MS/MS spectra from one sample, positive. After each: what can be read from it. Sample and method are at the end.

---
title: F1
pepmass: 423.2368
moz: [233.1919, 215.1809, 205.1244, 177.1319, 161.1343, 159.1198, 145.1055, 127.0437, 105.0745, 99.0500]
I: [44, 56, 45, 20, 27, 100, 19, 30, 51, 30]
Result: Ion formula C23H35O7+; adduct and structure open. It comes off at 4.6 min.

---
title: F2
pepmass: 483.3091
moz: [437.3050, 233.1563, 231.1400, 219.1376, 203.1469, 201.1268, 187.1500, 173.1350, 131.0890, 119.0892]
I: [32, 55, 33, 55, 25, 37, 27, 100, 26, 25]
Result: Ion formula C30H43O5+; adduct and structure open. It comes off at 4.6 min.

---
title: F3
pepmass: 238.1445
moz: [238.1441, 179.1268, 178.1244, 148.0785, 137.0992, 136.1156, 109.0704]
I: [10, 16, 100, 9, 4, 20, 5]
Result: Likely formula C13H19NO3 ([M+H]+, ion C13H20NO3+). A better scan would help confirm this. It comes off at 4.6 min.
Annotated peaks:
238.1441: precursor
178.1244: C11H16NO+ (loss of C2H4O2)

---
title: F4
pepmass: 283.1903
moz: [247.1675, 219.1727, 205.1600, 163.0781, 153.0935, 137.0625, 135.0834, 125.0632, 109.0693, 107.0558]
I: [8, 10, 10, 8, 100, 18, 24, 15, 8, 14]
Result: Ion formula C16H27O4+; adduct and structure open. Some main peaks are unassigned, so the spectrum may be mixed. It comes off at 4.7 min.

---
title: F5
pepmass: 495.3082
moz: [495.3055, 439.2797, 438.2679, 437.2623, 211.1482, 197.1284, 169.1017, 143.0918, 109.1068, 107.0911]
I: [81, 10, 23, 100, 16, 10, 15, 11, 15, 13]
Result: No confident formula. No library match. It comes off at 4.8 min.

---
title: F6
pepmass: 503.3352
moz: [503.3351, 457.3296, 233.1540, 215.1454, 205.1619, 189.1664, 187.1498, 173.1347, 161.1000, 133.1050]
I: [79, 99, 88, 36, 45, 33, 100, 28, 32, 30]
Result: Ion formula C30H47O6+; adduct and structure open. It comes off at 4.8 min.

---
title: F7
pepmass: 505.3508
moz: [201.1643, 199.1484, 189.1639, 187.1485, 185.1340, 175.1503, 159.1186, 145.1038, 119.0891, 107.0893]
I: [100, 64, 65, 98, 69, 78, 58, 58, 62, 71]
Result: Likely formula C30H48O6 ([M+H]+, ion C30H49O6+). A better scan would help confirm this. It comes off at 4.9 min.
Candidates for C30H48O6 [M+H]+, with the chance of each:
Myrianthic acid, CC1CCC2(C(=O)O)CCC3(C)C(=CCC4C5(C)CC(O)C(O)C(C)(CO)C5CCC43C)C2C1(C)O, p=0.13
Arjungenin, CC1(C)CCC2(C(=O)O)CCC3(C)C(=CCC4C5(C)CC(O)C(O)C(C)(CO)C5CCC43C)C2C1O, p=0.08
1,2,3,19-Tetrahydroxyurs-12-en-28-oic acid, CC1CCC2(C(=O)O)CCC3(C)C(=CCC4C5(C)C(O)C(O)C(O)C(C)(C)C5CCC43C)C2C1(C)O, p=0.03
not listed, p=0.76
Annotated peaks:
201.1643: C15H21+
199.1484: C15H19+
189.1639: C14H21+
187.1485: C14H19+
185.1340: C14H17+
175.1503: C13H19+
159.1186: C12H15+

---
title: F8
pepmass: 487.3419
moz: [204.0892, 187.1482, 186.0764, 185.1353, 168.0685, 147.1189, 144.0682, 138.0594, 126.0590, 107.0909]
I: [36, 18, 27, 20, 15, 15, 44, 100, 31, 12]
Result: Tentative composition C30H47O5+. Another ion of the same compound would help confirm this. Some main peaks are unassigned, so the spectrum may be mixed. It comes off at 4.9 min.

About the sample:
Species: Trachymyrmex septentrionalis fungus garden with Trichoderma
MS platform: impact
Sample metadata: treatment: Trichoderma sp. JKS1921; extract: dichloromethane-methanol 2:1; material: fungus garden
Title: Trachymyrmex septentrionalis fungus garden colonized with Trichoderma sp JKS1879 JKS1921 and JKS1884
